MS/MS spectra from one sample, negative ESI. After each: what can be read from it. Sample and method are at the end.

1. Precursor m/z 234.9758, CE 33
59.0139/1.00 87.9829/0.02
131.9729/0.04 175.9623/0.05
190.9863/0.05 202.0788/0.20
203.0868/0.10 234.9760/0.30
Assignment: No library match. Candidate ion formulas, none certain: C6H4ClN2O6- 0.09. Fragments with one fitting formula: 59.0139 C2H3O2-. RT = 5.4 min

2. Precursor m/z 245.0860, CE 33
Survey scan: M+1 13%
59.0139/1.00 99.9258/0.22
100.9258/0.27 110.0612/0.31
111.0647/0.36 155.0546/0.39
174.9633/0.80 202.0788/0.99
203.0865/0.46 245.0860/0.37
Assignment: Tentative composition C10H14NO6-. The selected precursor is its M+1 isotope peak. RT = 5.1 min

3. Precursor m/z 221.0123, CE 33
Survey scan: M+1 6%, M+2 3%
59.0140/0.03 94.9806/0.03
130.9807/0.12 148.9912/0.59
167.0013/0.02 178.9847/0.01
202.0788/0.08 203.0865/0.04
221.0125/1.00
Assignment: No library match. Candidate ion formulas, none certain: C7H9O6S- 0.89; C9H6N2O3P- 0.08. If right, neutral C7H10O6S, [M-H]-. Under C7H9O6S-: fragments: 148.9912 C4H5O4S-, 130.9807 C4H3O3S-, 94.9806 CH3O3S-, 59.0140 C2H3O2-. RT = 5.0 min

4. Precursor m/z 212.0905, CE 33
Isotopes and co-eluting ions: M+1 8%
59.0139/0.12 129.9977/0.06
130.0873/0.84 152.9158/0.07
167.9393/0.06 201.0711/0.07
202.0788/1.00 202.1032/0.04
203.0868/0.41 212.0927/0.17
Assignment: Tentative composition C10H14NO4-. Some main peaks are unassigned, so the spectrum may be mixed. RT = 5.2 min

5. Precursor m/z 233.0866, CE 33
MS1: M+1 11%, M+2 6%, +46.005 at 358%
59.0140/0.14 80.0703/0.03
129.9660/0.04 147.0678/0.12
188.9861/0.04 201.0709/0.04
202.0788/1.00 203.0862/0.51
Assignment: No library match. Formula: undetermined. Fragments with one fitting formula: 147.0678 C7H7N4-, 59.0140 C2H3O2-. RT = 5.6 min

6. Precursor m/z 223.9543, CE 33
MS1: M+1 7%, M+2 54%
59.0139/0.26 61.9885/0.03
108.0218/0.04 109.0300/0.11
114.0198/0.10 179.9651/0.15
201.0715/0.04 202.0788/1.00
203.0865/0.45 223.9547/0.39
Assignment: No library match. Formula: undetermined. Neutral losses: CO2 to 179.9651. RT = 5.4 min

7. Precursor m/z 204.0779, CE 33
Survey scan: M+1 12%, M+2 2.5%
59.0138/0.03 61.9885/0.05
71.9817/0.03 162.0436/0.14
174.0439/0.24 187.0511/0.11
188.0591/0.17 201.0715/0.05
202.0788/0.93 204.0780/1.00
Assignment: Tentative composition C10H10N3O2-. RT = 5.6 min

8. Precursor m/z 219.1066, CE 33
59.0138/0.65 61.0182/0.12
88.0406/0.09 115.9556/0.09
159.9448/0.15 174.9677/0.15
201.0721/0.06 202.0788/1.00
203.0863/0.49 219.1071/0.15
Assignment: Ion formula C9H16NO5-; adduct and structure open. The selected precursor is its M+1 isotope peak. The spectrum may be mixed. RT = 5.4 min

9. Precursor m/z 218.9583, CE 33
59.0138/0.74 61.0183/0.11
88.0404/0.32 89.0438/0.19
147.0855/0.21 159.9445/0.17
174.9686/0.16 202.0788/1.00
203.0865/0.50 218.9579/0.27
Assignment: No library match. Formula: undetermined. The spectrum may be mixed. RT = 5.4 min

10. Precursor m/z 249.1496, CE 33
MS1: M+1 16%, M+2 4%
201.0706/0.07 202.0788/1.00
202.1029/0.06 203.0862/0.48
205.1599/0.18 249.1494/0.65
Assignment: Ion C15H21O3-, likely [M-H]- of C15H22O3; structure open. Some main peaks are unassigned, so the spectrum may be mixed. RT = 5.7 min

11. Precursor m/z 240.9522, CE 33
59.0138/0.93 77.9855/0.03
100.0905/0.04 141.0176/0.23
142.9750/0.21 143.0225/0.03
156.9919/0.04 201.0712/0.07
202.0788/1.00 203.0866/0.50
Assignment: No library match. Formula: undetermined. Neutral losses: H3PO4 to 142.9750. RT = 5.6 min

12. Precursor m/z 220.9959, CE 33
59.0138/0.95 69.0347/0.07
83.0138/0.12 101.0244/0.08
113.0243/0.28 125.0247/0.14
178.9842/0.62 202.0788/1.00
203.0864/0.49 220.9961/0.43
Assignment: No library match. Formula: undetermined. Neutral losses: C2H2O to 178.9842. Fragments with one fitting formula: 113.0243 C5H5O3-, 101.0244 C4H5O3-, 83.0138 C4H3O2-, 69.0347 C4H5O-, 59.0138 C2H3O2-. Possible markers: 113.0243 (hexuronic acid or hexose fragment). The spectrum may be mixed. RT = 5.5 min

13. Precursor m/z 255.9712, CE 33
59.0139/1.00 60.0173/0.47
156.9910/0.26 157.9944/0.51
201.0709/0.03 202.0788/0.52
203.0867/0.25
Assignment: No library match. Formula: undetermined. Neutral losses: H3PO4 to 157.9944. RT = 5.6 min

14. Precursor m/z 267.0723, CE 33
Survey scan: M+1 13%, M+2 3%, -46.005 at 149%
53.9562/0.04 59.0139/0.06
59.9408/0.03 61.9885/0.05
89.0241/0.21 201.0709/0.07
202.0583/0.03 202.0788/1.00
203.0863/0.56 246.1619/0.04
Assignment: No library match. Formula: undetermined. Fragments with one fitting formula: 89.0241 C3H5O3-, 59.0139 C2H3O2-. Possible markers: 89.0241 (lactate). RT = 5.3 min

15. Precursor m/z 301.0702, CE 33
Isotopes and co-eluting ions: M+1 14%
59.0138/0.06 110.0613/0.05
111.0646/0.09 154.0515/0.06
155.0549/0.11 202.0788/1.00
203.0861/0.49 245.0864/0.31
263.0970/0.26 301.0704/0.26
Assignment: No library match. Formula: undetermined. Fragments with one fitting formula: 110.0613 C6H8NO-, 59.0138 C2H3O2-. RT = 5.1 min

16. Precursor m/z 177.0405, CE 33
51.9778/0.39 87.0089/1.00 [C3H3O3- (C3H6O3 lost)]
165.9563/0.39
Assignment: Ion C6H9O6-, likely [M-H]- of C6H10O6; structure open. (p = 0.86) The spectrum may be mixed. RT = 5.3 min.
Structure candidates for C6H10O6 [M-H]-, most likely first: Glucosone, O=CC(=O)C(O)C(O)C(O)CO, p=0.35 | 2-keto-3-deoxy-d-gluconic acid, O=C(O)C(=O)CC(O)C(O)CO, p=0.06 | sorbosone pyranose form, O=CC1(O)OCC(O)C(O)C1O, p=0.05 | not listed, p=0.54

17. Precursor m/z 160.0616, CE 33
61.9884/0.99 66.0101/0.11
72.0457/0.11 [C3H6NO- (C3H4O3 lost)] 74.0248/0.61 [C2H4NO2- (C4H6O2 lost)]
98.0250/0.18 [C4H4NO2- (C2H6O2 lost)] 115.9502/0.10
116.0356/0.42 [C4H6NO3- (C2H4O lost)] 117.9291/0.36
133.0271/1.00 160.0614/0.26 [precursor]
Assignment: Ion formula C6H10NO4-; adduct and structure open. (p = 1.00) The spectrum may be mixed. RT = 5.5 min

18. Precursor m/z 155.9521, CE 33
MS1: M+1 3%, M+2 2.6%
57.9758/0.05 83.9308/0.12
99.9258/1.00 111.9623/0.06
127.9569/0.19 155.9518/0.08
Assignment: Reads as inorganic or metal-containing ion. (p = 0.80). RT = 5.0 min

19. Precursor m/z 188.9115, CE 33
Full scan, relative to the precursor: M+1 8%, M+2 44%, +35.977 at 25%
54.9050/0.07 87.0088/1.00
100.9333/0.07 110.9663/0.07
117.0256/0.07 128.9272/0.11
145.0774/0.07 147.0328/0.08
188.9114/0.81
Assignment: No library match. Formula: undetermined. RT = 5.1 min

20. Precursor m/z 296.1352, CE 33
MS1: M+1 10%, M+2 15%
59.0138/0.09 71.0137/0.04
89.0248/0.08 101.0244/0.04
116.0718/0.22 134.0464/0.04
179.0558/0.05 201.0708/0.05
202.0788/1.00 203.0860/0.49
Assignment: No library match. Formula: undetermined. Neutral losses: C6H12O6 to 116.0718. Fragments with one fitting formula: 116.0718 C5H10NO2-, 89.0248 C3H5O3-, 59.0138 C2H3O2-. RT = 5.7 min

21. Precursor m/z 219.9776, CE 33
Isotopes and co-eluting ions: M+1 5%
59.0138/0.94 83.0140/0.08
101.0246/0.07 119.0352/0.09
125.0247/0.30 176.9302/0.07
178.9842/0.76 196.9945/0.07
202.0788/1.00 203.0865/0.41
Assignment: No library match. Formula: undetermined. Fragments with one fitting formula: 59.0138 C2H3O2-. RT = 5.3 min

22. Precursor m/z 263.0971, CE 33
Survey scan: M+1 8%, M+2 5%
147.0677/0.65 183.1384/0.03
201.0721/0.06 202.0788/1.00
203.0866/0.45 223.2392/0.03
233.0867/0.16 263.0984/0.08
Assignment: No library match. Formula: undetermined. Neutral losses: CH2O to 233.0867. Fragments with one fitting formula: 147.0677 C7H7N4-. RT = 5.6 min

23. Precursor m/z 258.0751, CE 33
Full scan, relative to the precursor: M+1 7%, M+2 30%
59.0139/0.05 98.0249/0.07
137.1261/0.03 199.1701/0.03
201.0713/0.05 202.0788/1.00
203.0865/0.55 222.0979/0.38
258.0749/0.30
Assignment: Ion formula C8H17ClNO6-; adduct and structure open. Another ion of the same compound would help confirm this. Some main peaks are unassigned, so the spectrum may be mixed. RT = 5.1 min

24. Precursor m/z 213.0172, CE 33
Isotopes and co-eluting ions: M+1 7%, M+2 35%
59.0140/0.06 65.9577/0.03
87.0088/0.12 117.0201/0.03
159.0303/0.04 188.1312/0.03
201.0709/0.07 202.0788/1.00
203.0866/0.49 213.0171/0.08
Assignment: Ion formula C6H10ClO6-; adduct and structure open. Another ion of the same compound would help confirm this. Some main peaks are unassigned, so the spectrum may be mixed. RT = 5.3 min

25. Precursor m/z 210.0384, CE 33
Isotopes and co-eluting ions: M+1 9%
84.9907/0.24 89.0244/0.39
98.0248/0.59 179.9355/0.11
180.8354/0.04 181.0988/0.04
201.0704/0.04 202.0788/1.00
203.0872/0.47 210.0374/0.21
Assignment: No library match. Formula: undetermined. Fragments with one fitting formula: 98.0248 C4H4NO2-, 89.0244 C3H5O3-. Possible markers: 89.0244 (lactate). RT = 5.1 min

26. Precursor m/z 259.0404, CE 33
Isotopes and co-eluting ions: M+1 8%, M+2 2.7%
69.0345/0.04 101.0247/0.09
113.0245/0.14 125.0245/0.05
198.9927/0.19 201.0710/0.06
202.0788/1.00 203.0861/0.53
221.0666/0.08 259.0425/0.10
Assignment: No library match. Formula: undetermined. Fragments with one fitting formula: 113.0245 C5H5O3-, 101.0247 C4H5O3-. RT = 5.5 min

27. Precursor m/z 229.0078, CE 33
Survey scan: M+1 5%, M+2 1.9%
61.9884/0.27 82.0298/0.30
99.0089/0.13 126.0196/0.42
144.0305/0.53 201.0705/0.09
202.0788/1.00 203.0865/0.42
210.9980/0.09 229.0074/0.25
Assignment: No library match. Formula: undetermined. RT = 5.5 min

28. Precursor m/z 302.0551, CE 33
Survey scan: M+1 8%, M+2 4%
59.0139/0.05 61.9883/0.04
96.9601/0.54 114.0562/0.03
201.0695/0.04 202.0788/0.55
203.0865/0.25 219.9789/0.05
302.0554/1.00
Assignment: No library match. Formula: undetermined. Fragments with one fitting formula: 114.0562 C5H8NO2-, 59.0139 C2H3O2-. RT = 5.4 min

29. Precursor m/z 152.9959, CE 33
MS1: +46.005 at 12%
78.0162/0.06 78.9591/0.41 [O3P- (C3H6O2 lost)]
115.0686/0.05 152.9957/1.00 [precursor]
Assignment: Tentative composition C3H6O5P-. (p = 0.89). RT = 5.6 min

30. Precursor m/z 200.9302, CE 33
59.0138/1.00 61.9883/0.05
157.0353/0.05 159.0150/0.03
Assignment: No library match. Candidate ion formulas, none certain: C3H3Cl2N2O2S- 0.08. The spectrum may be mixed. RT = 5.0 min

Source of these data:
Mass spectrometer: Thermo Orbitrap Exploris 120
Sample metadata: run type: pooled QC; material: Colon; chromatography: HILIC; ACQUITY UPLC BEH Amide (150 x 2.1 mm, 1.7 μm)
Data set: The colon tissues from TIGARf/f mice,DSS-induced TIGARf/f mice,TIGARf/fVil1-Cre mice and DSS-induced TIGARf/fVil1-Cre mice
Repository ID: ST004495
